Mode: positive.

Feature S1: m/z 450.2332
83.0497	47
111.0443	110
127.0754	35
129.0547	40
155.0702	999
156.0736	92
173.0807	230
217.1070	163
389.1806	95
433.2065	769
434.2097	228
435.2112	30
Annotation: [M+NH4]+ of C20H32O10, probably 1,4,7,14,17,20-hexaoxacyclohexacosane-8,13,21,26-tetrone, O=C1CCCCC(=O)OCCOCCOC(=O)CCCCC(=O)OCCOCCO1. Likely class: Carboxylic acids and derivatives. Confidence 0.74. tR 10.6 min.
Candidates for C20H32O10 [M+NH4]+, with the chance of each: 74% 1,4,7,14,17,20-hexaoxacyclohexacosane-8,13,21,26-tetrone, O=C1CCCCC(=O)OCCOCCOC(=O)CCCCC(=O)OCCOCCO1; 26% something else
Assigned peaks: 83.0497 C5H7O+; 111.0443 C6H7O2+; 129.0547 C6H9O3+; 217.1070 C10H17O5+; 389.1806 C18H29O9+; 433.2065 C20H33O10+

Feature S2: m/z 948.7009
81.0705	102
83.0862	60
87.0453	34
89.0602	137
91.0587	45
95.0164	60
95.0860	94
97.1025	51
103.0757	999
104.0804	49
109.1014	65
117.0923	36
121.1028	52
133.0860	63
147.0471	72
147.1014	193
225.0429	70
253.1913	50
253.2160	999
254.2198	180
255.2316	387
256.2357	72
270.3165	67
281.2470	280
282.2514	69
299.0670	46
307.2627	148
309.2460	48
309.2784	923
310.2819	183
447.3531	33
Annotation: Fragments with one fitting formula: 121.1028 C9H13+, 97.1025 C7H13+, 95.0860 C7H11+, 89.0602 C4H9O2+, 83.0862 C6H11+, 81.0705 C6H9+. tR 10.6 min.

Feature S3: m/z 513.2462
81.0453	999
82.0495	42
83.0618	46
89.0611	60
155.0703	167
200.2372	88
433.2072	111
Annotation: Fragments with one fitting formula: 89.0611 C4H9O2+, 81.0453 C4H5N2+. tR 10.7 min.

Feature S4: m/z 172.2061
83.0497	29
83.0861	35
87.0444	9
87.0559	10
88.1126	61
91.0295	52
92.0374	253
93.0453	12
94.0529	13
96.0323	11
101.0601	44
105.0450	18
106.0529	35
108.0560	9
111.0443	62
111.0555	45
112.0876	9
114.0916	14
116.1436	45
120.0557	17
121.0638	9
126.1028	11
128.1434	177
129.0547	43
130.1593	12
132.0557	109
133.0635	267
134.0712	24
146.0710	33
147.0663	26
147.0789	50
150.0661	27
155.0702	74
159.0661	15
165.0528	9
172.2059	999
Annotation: Ion formula probably C11H26N+. A better scan would help confirm this. tR 10.7 min.

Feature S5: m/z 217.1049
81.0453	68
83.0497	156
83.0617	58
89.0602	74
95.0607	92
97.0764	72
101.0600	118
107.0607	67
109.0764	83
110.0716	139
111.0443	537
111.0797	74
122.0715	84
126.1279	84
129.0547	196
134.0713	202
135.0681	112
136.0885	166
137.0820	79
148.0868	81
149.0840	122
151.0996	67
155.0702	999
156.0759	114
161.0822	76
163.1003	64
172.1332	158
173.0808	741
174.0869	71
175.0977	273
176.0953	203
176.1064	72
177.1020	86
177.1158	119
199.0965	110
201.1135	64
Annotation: Fragments with one fitting formula: 109.0764 C6H9N2+, 97.0764 C5H9N2+, 95.0607 C5H7N2+, 89.0602 C4H9O2+, 81.0453 C4H5N2+. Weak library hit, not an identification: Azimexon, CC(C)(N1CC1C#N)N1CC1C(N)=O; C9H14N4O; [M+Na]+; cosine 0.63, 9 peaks. tR 10.7 min.

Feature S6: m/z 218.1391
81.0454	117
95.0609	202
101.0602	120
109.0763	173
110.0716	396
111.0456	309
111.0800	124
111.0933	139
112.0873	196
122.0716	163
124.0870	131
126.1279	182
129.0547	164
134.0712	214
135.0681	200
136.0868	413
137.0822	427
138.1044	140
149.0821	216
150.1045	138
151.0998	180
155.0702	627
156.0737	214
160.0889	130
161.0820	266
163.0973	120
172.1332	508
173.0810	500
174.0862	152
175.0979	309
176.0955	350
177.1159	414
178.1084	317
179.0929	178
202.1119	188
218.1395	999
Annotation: Ion formula probably C10H20NO4+. Confidence 0.85. tR 10.7 min.
Assigned peaks: 101.0602 C5H9O2+; 111.0456 C6H7O2+; 111.0800 C7H11O+; 126.1279 C8H16N+; 129.0547 C6H9O3+; 137.0822 C5H13O4+; 149.0821 C6H13O4+; 161.0820 C7H13O4+; 163.0973 C7H15O4+; 172.1332 C9H18NO2+; 175.0979 C8H15O4+; 178.1084 C7H16NO4+; 218.1395 precursor

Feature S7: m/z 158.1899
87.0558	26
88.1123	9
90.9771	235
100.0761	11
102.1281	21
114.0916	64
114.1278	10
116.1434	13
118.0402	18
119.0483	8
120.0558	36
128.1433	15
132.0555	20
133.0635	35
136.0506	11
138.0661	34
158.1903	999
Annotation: Reads as inorganic or metal-containing ion. A better scan would help confirm this. Confidence 0.77. tR 10.8 min.

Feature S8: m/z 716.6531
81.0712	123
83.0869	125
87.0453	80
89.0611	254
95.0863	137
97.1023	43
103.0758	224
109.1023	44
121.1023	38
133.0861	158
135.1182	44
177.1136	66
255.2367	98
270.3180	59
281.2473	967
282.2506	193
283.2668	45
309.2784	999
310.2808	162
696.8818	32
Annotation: Fragments with one fitting formula: 95.0863 C7H11+, 89.0611 C4H9O2+, 87.0453 C4H7O2+, 83.0869 C6H11+, 81.0712 C6H9+. Often a marker: 89.0611 (polyethylene glycol unit); isomers are possible. tR 10.8 min.

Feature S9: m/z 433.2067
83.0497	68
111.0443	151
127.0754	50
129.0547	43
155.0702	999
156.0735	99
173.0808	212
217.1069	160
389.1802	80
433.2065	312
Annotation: [M+H]+ of C20H32O10; best candidate, uncertain: 1,4,7,14,17,20-hexaoxacyclohexacosane-8,13,21,26-tetrone, O=C1CCCCC(=O)OCCOCCOC(=O)CCCCC(=O)OCCOCCO1. Likely class: Carboxylic acids and derivatives. Confidence 0.67. tR 10.8 min.
Candidates for C20H32O10 [M+H]+, with the chance of each: 67% 1,4,7,14,17,20-hexaoxacyclohexacosane-8,13,21,26-tetrone, O=C1CCCCC(=O)OCCOCCOC(=O)CCCCC(=O)OCCOCCO1; 33% something else
Assigned peaks: 83.0497 C5H7O+; 111.0443 C6H7O2+; 127.0754 C7H11O2+; 129.0547 C6H9O3+; 217.1069 C10H17O5+; 389.1802 C18H29O9+; 433.2065 precursor

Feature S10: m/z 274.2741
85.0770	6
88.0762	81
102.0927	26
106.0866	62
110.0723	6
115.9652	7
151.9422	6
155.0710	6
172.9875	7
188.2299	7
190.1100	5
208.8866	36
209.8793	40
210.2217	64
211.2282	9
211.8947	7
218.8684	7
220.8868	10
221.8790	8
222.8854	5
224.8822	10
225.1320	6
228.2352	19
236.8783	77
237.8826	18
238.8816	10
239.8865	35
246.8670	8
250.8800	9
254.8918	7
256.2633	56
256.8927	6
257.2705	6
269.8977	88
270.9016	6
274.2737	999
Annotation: Ion formula C16H36NO2+; adduct and structure open. A better scan would help confirm this. tR 10.9 min.

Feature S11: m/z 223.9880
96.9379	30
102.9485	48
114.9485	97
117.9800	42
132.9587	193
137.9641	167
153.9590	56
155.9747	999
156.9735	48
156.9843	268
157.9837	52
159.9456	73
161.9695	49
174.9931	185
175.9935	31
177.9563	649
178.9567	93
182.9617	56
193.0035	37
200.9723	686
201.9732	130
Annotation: Reads as inorganic or metal-containing ion. Confidence 0.80. tR 10.9 min.

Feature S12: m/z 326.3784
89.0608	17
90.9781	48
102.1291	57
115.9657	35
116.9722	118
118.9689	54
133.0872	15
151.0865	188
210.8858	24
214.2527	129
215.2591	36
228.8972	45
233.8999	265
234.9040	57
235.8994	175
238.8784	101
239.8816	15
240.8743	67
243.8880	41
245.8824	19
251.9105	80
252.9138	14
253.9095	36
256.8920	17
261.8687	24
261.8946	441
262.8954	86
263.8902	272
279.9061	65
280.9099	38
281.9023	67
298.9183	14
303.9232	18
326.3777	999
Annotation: Ion formula probably C22H48N+. The call may need more than this one scan. Much of the strong signal is not assigned to this ion. tR 10.9 min.

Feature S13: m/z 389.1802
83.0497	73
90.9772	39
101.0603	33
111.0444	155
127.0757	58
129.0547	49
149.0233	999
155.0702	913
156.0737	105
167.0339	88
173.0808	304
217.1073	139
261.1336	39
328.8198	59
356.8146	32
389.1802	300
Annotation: [M+H]+ of C18H28O9; best candidate, uncertain: 1,4,7,14,17-pentaoxacyclotricosane-8,13,18,23-tetrone, O=C1CCCCC(=O)OCCOC(=O)CCCCC(=O)OCCOCCO1. Confidence 0.65. tR 10.9 min.
Candidates for C18H28O9 [M+H]+, with the chance of each: 65% 1,4,7,14,17-pentaoxacyclotricosane-8,13,18,23-tetrone, O=C1CCCCC(=O)OCCOC(=O)CCCCC(=O)OCCOCCO1; 35% something else
Assigned peaks: 83.0497 C5H7O+; 111.0444 C6H7O2+; 127.0757 C7H11O2+; 129.0547 C6H9O3+; 149.0233 C8H5O3+; 167.0339 C8H7O4+; 217.1073 C10H17O5+; 389.1802 precursor

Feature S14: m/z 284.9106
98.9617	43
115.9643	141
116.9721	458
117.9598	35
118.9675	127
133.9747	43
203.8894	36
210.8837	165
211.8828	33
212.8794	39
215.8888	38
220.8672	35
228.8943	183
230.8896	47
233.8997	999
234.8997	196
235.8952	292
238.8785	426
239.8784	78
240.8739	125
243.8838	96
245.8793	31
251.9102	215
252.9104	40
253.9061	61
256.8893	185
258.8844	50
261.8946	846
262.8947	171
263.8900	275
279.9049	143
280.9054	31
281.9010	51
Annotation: Reads as inorganic or metal-containing ion. Confidence 0.80. tR 10.9 min.

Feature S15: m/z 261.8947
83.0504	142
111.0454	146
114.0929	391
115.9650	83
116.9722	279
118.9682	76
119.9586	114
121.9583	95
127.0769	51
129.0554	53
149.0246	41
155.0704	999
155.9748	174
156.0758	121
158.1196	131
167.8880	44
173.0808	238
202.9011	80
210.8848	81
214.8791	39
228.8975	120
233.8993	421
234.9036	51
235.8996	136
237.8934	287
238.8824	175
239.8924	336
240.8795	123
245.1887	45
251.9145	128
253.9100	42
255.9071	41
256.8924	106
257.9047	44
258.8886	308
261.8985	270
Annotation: Reads as inorganic or metal-containing ion. A better scan would help confirm this. Confidence 0.78. tR 10.9 min.

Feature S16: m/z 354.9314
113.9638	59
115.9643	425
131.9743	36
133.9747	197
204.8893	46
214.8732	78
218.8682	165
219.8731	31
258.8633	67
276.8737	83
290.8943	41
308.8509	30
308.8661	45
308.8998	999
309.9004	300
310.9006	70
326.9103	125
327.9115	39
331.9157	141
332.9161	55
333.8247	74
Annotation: Reads as inorganic or metal-containing ion. Confidence 0.80. tR 10.9 min.

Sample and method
Species: Homo sapiens
MS platform: Q Exactive
Preparation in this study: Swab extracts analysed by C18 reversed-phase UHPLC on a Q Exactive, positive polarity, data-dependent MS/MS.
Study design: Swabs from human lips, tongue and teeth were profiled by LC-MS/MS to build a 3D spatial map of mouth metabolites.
Material: mouth swab
Method: C18 RP-UHPLC, Q Exactive, positive mode
Title: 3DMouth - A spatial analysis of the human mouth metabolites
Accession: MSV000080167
